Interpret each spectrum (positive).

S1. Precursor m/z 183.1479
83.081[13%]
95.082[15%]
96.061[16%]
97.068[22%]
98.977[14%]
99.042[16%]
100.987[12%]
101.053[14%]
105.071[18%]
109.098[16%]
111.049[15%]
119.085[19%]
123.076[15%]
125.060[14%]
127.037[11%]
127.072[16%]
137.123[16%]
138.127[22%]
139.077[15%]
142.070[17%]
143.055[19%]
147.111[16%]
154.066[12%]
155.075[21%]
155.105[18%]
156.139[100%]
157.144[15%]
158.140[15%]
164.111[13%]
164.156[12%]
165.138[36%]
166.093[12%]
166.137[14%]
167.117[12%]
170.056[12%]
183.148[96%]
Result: Mass differences fit H2O to 165.138, CH3NO to 138.127. Small ions: 165.138 C10H17N2+, 156.139 C9H18NO+, 138.127 C9H16N+. RT = 271 s

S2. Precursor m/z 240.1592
86.061[8%]
95.010[6%]
98.059[6%] [C5H8NO+]
101.059[7%] [C5H9O2+]
107.086[6%] [C8H11+]
109.028[7%] [C6H5O2+]
109.066[7%] [C7H9O+]
111.076[7%]
119.086[6%] [C9H11+]
123.043[7%]
123.080[6%] [C8H11O+]
124.075[6%] [C7H10NO+]
127.076[6%] [C7H11O2+]
136.078[7%]
139.074[7%]
141.119[7%]
149.030[6%]
150.092[7%] [C9H12NO+ loss of C4H10O2]
151.078[6%]
153.088[7%]
154.120[6%]
166.086[32%] [C9H12NO2+ loss of C4H10O]
166.124[12%]
167.085[12%]
177.132[6%]
178.157[6%]
183.138[6%] [C11H19O2+ loss of C2H3NO]
193.138[7%]
194.152[21%]
199.072[7%]
205.127[7%]
221.119[11%]
222.147[100%] [C13H20NO2+ loss of H2O]
223.131[16%]
223.156[11%] [C13H21NO2+•]
240.160[94%] [precursor]
Result: Likely formula C13H21NO3 ([M+H]+, ion C13H22NO3+). This scan alone may not settle the call. (p = 0.77). RT = 271 s

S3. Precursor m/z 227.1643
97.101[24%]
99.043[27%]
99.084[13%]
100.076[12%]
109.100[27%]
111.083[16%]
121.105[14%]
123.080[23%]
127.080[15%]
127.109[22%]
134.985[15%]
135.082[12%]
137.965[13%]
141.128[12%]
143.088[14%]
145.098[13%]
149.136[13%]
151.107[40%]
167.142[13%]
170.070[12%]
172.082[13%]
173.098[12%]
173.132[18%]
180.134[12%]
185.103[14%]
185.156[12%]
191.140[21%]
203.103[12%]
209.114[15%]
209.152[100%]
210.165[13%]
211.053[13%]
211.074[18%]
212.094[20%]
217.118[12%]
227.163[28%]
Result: The ion is C13H23O3+. Some main peaks are unassigned, so the spectrum may be mixed. RT = 271 s

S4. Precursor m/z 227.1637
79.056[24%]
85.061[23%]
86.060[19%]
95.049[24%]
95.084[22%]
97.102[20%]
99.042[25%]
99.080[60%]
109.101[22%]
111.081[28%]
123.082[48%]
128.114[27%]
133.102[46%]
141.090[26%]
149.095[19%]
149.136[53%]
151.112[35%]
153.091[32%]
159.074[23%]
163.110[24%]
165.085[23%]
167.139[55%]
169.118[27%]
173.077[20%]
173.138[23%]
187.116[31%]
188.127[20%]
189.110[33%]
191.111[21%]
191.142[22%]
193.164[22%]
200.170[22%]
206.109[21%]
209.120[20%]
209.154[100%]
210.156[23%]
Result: Mass differences fit 2 H2O to 191.142. Small ions: 111.081 C7H11O+, 109.101 C8H13+, 97.102 C7H13+. RT = 273 s

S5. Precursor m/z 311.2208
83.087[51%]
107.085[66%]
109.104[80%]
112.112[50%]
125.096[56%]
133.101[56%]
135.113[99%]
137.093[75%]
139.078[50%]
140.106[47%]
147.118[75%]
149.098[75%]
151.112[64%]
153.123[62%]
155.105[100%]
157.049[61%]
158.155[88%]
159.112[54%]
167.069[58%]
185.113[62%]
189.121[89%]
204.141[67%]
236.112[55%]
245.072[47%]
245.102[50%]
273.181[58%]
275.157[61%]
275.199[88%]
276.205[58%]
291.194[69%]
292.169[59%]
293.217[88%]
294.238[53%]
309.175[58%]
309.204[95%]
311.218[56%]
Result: The ion is C18H31O4+. This scan alone may not settle the call. Some main peaks are unassigned, so the spectrum may be mixed. RT = 274 s

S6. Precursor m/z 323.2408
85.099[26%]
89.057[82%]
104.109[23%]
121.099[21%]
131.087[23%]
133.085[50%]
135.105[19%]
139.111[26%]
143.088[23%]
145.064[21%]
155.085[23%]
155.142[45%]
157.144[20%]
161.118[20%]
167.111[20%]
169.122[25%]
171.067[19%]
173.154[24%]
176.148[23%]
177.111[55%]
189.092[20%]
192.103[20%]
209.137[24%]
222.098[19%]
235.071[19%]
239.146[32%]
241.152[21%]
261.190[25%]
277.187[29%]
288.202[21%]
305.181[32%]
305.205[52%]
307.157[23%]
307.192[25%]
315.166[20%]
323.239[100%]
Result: Mass differences fit H2O + NH3 to 288.202. Small ions: 157.144 C7H17N4+. RT = 277 s

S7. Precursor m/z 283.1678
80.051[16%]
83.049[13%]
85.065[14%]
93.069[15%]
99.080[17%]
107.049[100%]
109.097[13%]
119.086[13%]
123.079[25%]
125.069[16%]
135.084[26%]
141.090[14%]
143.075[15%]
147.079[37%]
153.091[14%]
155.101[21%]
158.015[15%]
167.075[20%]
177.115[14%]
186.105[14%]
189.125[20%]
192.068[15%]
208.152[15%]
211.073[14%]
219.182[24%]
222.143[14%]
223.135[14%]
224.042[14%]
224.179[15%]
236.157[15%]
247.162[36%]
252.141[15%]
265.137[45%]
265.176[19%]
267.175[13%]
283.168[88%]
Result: The ion is C19H23O2+. This scan alone may not settle the call. Some main peaks are unassigned, so the spectrum may be mixed. RT = 278 s

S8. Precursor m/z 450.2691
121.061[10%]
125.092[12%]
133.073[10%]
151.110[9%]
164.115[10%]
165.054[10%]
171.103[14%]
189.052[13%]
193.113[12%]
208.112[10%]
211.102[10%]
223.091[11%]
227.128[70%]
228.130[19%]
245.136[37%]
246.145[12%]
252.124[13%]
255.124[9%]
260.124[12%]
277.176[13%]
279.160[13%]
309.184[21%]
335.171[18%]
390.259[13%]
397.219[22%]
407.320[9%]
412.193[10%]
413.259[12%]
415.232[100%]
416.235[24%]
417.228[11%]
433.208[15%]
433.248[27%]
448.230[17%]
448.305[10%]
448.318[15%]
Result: The ion is C21H40NO9+. This scan alone may not settle the call. RT = 278 s

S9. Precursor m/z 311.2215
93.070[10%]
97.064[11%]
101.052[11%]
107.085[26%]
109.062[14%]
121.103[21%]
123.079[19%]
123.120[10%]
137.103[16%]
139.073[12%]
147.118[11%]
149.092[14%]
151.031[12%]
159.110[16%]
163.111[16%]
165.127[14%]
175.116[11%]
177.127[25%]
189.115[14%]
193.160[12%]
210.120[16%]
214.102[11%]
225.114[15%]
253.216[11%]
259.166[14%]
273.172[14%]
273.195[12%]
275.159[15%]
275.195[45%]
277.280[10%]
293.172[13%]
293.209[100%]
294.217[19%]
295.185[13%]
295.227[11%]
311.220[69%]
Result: Likely formula C18H30O4 ([M+H]+, ion C18H31O4+). RT = 279 s

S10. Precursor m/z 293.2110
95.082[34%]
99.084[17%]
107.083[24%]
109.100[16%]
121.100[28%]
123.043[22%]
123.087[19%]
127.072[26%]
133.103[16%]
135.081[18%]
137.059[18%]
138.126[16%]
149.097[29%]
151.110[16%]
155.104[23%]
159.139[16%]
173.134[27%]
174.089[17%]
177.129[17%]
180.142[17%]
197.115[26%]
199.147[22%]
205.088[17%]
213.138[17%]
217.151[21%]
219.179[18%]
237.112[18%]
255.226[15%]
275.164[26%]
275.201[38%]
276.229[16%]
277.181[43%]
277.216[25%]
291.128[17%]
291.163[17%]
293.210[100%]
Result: The ion is C18H29O3+. RT = 280 s

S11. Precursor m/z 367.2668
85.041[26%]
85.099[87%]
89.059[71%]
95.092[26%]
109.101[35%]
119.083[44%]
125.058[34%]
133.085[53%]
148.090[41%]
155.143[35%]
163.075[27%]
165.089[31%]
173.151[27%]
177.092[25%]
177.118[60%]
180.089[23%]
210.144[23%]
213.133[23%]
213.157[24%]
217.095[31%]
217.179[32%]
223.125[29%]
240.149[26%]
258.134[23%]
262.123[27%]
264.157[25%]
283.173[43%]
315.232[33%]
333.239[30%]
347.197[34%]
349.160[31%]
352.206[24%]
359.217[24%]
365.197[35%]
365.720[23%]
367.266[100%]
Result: Small ions: 109.101 C8H13+, 89.059 C4H9O2+. Possible markers: 89.059 (polyethylene glycol unit). RT = 280 s

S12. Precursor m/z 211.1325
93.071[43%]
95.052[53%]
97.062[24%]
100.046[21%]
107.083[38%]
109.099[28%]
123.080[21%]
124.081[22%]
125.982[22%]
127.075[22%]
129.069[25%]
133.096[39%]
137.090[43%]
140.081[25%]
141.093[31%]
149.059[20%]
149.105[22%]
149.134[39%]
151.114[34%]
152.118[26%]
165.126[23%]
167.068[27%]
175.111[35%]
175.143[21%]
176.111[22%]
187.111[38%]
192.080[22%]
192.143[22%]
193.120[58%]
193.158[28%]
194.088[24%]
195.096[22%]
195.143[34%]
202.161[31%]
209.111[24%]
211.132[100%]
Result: The ion is C12H19O3+. Some main peaks are unassigned, so the spectrum may be mixed. RT = 281 s

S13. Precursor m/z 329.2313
93.069[20%]
95.048[14%]
95.085[14%] [C7H11+]
97.100[19%]
99.084[12%]
109.103[13%]
113.096[12%] [C7H13O+]
123.078[11%]
125.098[10%]
135.080[10%] [C9H11O+]
135.118[10%]
137.096[12%] [C9H13O+]
139.111[17%] [C9H15O+]
147.117[14%] [C11H15+]
155.106[15%] [C9H15O2+]
157.123[60%] [C9H17O2+]
167.104[14%]
171.101[27%] [C9H15O3+]
173.116[12%]
175.109[17%]
177.135[11%]
189.111[21%]
193.121[32%]
211.132[100%] [C12H19O3+]
213.165[10%] [C16H21+]
264.077[11%]
275.201[17%] [C18H27O2+ loss of 3 H2O]
277.213[19%]
291.194[14%]
293.210[63%] [C18H29O3+ loss of 2 H2O]
294.214[13%]
295.222[53%]
309.207[10%]
311.220[56%] [C18H31O4+ loss of H2O]
312.221[41%]
313.235[32%]
Result: Likely formula C18H32O5 ([M+H]+, ion C18H33O5+). (p = 0.80). RT = 282 s

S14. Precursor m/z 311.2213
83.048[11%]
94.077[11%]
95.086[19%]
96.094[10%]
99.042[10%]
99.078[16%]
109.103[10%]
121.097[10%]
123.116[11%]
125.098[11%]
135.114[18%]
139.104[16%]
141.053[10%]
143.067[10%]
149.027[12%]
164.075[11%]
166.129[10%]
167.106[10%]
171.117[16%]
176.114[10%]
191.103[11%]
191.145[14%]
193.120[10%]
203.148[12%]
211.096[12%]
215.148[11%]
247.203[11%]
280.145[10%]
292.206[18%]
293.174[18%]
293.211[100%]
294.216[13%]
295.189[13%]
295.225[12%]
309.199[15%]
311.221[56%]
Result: Tentative composition C18H31O4+. RT = 282 s

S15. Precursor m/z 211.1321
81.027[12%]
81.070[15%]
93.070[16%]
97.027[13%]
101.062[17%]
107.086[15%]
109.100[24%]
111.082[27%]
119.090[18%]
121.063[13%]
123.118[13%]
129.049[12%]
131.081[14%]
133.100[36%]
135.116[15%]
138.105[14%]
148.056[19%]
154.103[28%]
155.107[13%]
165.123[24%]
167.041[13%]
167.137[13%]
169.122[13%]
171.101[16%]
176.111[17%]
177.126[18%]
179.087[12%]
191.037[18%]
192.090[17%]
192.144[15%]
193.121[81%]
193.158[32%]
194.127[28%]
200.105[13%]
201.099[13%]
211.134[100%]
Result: The ion is C12H19O3+. This scan alone may not settle the call. RT = 282 s

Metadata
Listed for the study as a whole: Homo sapiens, environmental samples
Mass spectrometer: maXis
Preparation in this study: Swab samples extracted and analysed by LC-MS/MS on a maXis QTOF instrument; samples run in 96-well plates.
Material: house floor surface
Study: Amazon skin and environmental samples
Accession: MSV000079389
